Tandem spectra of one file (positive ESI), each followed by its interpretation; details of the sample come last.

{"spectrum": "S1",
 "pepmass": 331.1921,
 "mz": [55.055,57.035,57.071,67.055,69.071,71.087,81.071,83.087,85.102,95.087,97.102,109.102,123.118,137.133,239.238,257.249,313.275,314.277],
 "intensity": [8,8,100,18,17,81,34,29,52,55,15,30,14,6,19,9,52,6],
 "ann": ["C4H7+","C3H5O+","C4H9+","C5H7+","C5H9+","C5H11+","C6H9+","C6H11+","C6H13+","C7H11+","C7H13+","C8H13+","C9H15+","C10H17+ (C8H11NaO4 lost)","","","",""]}
Ion C18H28NaO4+, likely [M+Na]+ of C18H28O4; structure open. Confidence 0.71. Retention 10.2 min.
Candidates for C18H28O4 [M+Na]+, with the chance of each: 0.22 5-O-Methylembelin, CCCCCCCCCCCC1=C(O)C(=O)C=C(OC)C1=O; 0.78 something else

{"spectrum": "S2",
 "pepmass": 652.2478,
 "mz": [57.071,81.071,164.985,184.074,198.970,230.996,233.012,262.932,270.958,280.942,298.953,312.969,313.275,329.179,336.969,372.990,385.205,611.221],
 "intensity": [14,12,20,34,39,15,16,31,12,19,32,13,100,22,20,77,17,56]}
By mass alone: 81.071 C6H9+, 57.071 C4H9+. Retention 10.2 min.

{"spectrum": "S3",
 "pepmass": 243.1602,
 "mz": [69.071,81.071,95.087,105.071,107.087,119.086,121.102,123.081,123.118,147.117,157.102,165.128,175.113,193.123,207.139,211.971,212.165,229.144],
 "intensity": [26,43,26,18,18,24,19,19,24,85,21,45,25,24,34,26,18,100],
 "ann": ["C5H9+ (C8H14O4 lost)","C6H9+ (C7H14O4 lost)","C7H11+ (C6H12O4 lost)","C8H9+ (C5H14O4 lost)","C8H11+ (C5H12O4 lost)","C9H11+ (C4H12O4 lost)","","","C9H15+ (C4H8O4 lost)","C11H15+ (C2H8O4 lost)","C12H13+ (CH10O4 lost)","C11H17O+ (C2H6O3 lost)","C12H15O+ (CH8O3 lost)","C12H17O2+ (CH6O2 lost)","C13H19O2+ (2 H2O lost)","","","C12H21O4+ (CH2 lost)"]}
Tentatively the lipid FA 12:2;O2 methyl ester (C13H22O4, [M+H]+). Confidence 0.52. Retention 10.2 min.

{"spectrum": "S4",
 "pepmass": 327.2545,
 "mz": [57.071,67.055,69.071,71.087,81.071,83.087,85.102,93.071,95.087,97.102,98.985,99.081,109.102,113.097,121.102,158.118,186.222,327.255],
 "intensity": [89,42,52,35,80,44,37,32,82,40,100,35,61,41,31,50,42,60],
 "ann": ["C4H9+","C5H7+","C5H9+","C5H11+","C6H9+","C6H11+","C6H13+","C7H9+","C7H11+","C7H13+","","C6H11O+","C8H13+","C7H13O+","","","","precursor"]}
Ion formula C19H35O4+; adduct and structure open. Confidence 1.00. Retention 10.2 min.

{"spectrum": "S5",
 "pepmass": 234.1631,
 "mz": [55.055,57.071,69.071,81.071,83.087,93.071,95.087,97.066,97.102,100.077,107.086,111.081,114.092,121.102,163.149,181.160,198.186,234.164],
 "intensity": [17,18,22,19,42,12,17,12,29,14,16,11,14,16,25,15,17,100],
 "ann": ["C4H7+ (C8H18ClNO lost)","C4H9+ (C8H16ClNO lost)","C5H9+ (C7H16ClNO lost)","C6H9+ (C6H16ClNO lost)","C6H11+ (C6H14ClNO lost)","C7H9+ (C5H16ClNO lost)","C7H11+ (C5H14ClNO lost)","C6H9O+ (C6H16ClN lost)","C7H13+ (C5H12ClNO lost)","C5H10NO+ (C7H15Cl lost)","C8H11+ (C4H14ClNO lost)","C7H11O+ (C5H14ClN lost)","C6H12NO+ (C6H13Cl lost)","","","","C12H24NO+ (HCl lost)","precursor"]}
[M+H]+ of C12H24ClNO; a weak lead is 12-chlorododecanamide, NC(=O)CCCCCCCCCCCCl or something close to it. Confidence 0.63. Retention 10.2 min.
Candidates for C12H24ClNO [M+H]+, with the chance of each: 0.63 12-chlorododecanamide, NC(=O)CCCCCCCCCCCCl; 0.37 something else

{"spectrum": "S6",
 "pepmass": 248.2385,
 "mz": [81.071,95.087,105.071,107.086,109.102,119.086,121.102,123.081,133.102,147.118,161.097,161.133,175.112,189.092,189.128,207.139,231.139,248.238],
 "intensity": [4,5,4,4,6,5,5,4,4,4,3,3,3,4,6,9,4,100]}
By mass alone: 161.133 C12H17+, 147.118 C11H15+, 119.086 C9H11+, 109.102 C8H13+, 107.086 C8H11+, 105.071 C8H9+, 95.087 C7H11+, 81.071 C6H9+. Retention 10.2 min.

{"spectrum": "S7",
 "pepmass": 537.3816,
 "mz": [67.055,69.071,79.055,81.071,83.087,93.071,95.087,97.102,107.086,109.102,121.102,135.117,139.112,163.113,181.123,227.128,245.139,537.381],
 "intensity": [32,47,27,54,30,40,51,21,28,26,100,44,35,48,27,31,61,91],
 "ann": ["C5H7+","C5H9+","C6H7+","C6H9+","C6H11+","C7H9+","C7H11+","C7H13+","C8H11+","C8H13+","","C10H15+","C9H15O+","C11H15O+","C11H17O2+","C12H19O4+","C12H21O5+","precursor"]}
Best ion formula, uncertain: C31H53O7+. Confidence 0.82. Retention 10.3 min.

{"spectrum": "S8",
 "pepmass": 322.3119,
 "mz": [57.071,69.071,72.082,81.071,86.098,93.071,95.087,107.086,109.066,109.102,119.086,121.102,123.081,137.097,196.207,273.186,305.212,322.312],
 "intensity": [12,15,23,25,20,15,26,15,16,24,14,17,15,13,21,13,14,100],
 "ann": ["C4H9+","C5H9+","C4H10N+","C6H9+","C5H12N+","C7H9+","C7H11+","C8H11+","C7H9O+","C8H13+","C9H11+","","","C9H13O+ (C12H27N lost)","C13H26N+ (C8H14O lost)","","","precursor"]}
Best ion formula, uncertain: C21H40NO+. This scan alone may not settle the call. Confidence 0.70. Retention 10.3 min.

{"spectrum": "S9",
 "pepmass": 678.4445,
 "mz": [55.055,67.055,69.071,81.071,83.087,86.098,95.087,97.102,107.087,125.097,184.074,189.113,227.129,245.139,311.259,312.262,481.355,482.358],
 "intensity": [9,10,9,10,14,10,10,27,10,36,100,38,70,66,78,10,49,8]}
By mass alone: 107.087 C8H11+, 97.102 C7H13+, 95.087 C7H11+, 86.098 C5H12N+, 83.087 C6H11+, 81.071 C6H9+, 69.071 C5H9+, 67.055 C5H7+, 55.055 C4H7+. Retention 10.3 min.

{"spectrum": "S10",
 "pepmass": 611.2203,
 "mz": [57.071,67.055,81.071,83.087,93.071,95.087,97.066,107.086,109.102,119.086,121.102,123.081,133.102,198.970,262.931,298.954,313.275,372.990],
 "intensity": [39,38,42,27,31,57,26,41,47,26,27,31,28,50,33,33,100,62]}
Tentative formulas, best first: C25H39O17+ 0.80. Under C25H39O17+: assigned ions: 372.990 C9H9O16+, 119.086 C9H11+, 109.102 C8H13+, 107.086 C8H11+, 97.066 C6H9O+, 95.087 C7H11+, 93.071 C7H9+, 83.087 C6H11+, 81.071 C6H9+, 67.055 C5H7+, 57.071 C4H9+. Retention 10.3 min.

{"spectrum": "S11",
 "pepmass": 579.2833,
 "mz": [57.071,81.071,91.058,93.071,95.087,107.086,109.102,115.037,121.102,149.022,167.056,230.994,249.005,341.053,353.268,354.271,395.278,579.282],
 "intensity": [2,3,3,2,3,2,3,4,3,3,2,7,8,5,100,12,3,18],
 "ann": ["","","","","","","","","","","","","","C9H18NaO10S+","C19H38NaO4+","","","precursor"]}
Probably SQMG 16:0, C25H48O11S, as [M+Na]+. Confidence 0.78. Retention 10.3 min.

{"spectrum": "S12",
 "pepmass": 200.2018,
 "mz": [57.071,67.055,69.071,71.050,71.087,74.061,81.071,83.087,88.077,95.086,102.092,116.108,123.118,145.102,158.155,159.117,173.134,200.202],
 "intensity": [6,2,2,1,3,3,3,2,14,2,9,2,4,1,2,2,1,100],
 "ann": ["C4H9+ (C8H17NO lost)","C5H7+ (C7H19NO lost)","C5H9+ (C7H17NO lost)","C4H7O+ (C8H19N lost)","C5H11+ (C7H15NO lost)","C3H8NO+ (C9H18 lost)","C6H9+ (C6H17NO lost)","C6H11+ (C6H15NO lost)","C4H10NO+ (C8H16 lost)","C7H11+ (C5H15NO lost)","C5H12NO+ (C7H14 lost)","C6H14NO+ (C6H12 lost)","C9H15+ (C3H11NO lost)","","C9H20NO+ (C3H6 lost)","","","precursor"]}
[M+H]+ of C12H25NO; probably Dodecanamide, CCCCCCCCCCCC(N)=O or a near isomer. Likely class: Fatty Acyls. Confidence 0.73. Retention 10.3 min.
Candidates for C12H25NO [M+H]+, with the chance of each: 0.73 Dodecanamide, CCCCCCCCCCCC(N)=O; 0.27 something else

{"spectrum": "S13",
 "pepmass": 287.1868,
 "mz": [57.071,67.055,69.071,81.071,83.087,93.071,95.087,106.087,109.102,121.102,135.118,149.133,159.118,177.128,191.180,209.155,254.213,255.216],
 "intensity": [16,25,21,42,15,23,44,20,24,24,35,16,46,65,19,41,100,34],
 "ann": ["C4H9+","C5H7+","C5H9+","C6H9+","C6H11+","C7H9+ (C8H18O5 lost)","C7H11+ (C8H16O5 lost)","","C8H13+ (C7H14O5 lost)","","C10H15+ (C5H12O5 lost)","C11H17+ (C4H10O5 lost)","C12H15+ (C3H12O5 lost)","C12H17O+ (C3H10O4 lost)","C14H23+ (CH4O5 lost)","C13H21O2+ (C2H6O3 lost)","",""]}
Ion C15H27O5+, likely [M+H]+ of C15H26O5; structure open. Confidence 0.97. Retention 10.3 min.

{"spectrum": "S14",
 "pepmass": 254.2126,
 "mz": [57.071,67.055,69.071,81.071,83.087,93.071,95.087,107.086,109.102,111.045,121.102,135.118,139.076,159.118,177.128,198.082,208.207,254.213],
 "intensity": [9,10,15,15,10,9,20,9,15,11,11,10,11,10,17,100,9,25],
 "ann": ["C4H9+ (C11H19NO2 lost)","C5H7+ (C10H21NO2 lost)","C5H9+ (C10H19NO2 lost)","C6H9+ (C9H19NO2 lost)","C6H11+ (C9H17NO2 lost)","C7H9+ (C8H19NO2 lost)","C7H11+ (C8H17NO2 lost)","C8H11+ (C7H17NO2 lost)","C8H13+ (C7H15NO2 lost)","C6H7O2+ (C9H21N lost)","","C10H15+ (C5H13NO2 lost)","C8H11O2+ (C7H17N lost)","C12H15+ (C3H13NO2 lost)","C12H17O+ (C3H11NO lost)","","C14H26N+ (CH2O2 lost)","precursor"]}
Ion C15H28NO2+, likely [M+NH4]+ of C15H24O2; structure open. Confidence 0.78. Retention 10.4 min.

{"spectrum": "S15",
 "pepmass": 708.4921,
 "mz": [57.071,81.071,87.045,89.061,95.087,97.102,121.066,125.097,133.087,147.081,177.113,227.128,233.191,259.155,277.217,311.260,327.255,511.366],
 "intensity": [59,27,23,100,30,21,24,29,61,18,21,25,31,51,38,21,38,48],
 "ann": ["C4H9+","C6H9+","C4H7O2+","C4H9O2+","C7H11+","C7H13+","C8H9O+","C8H13O+","","C10H11O+","C8H17O4+","C12H19O4+","C16H25O+","C13H23O5+","C18H29O2+","C19H35O3+","C19H35O4+",""]}
Tentatively Octoxynol-11, CC(C)(C)CC(C)(C)c1ccc(OCCOCCOCCOCCOCCOCCOCCOCCOCCOCCOCCO)cc1 (C36H66O12, [M+NH4]+). Likely class: Benzene and substituted derivatives. This scan alone may not settle the call. Confidence 0.69. Retention 10.4 min.
Candidates for C36H66O12 [M+NH4]+, with the chance of each: 0.69 Octoxynol-11, CC(C)(C)CC(C)(C)c1ccc(OCCOCCOCCOCCOCCOCCOCCOCCOCCOCCOCCO)cc1; 0.03 CCCCCCCCc1ccc(OCCOCCOCCOCCOCCOCCOCCOCCOCCOCCOCCO)cc1; 0.28 something else

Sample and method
Source given for the study: environmental samples
Method: laboratory 12
Material: algae extract 45% in marine DOM
Extract: PPL solid-phase extraction
Study: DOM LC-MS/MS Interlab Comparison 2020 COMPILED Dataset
